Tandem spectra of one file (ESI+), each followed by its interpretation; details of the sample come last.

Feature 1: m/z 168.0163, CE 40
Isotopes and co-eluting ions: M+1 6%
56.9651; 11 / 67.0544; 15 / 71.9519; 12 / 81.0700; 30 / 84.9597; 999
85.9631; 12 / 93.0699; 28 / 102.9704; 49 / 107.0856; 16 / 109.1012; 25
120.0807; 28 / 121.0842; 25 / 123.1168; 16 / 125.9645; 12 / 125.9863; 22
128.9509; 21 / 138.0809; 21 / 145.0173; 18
Likely inorganic or metal-containing ion. It comes off at 7.8 min.

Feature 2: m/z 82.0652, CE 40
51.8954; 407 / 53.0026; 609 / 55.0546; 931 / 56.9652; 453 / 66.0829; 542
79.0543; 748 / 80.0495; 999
The ion is C5H8N+. The spectrum may be mixed. It comes off at 7.9 min.

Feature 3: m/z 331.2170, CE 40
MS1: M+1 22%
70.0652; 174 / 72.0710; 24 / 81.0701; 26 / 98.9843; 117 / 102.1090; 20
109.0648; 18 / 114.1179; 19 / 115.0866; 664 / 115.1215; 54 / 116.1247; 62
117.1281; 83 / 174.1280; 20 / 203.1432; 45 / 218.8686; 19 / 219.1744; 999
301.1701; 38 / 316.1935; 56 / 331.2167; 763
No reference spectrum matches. Formula: undetermined. By mass alone: 115.0866 C5H11N2O+, 70.0652 C4H8N+. It comes off at 7.9 min.

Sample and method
Species: Caenorhabditis elegans
This injection: method: positive mode; treatment: heat shock; extract: Unfractionated
Project: Heatshock response of C. elegans using IROA (II)
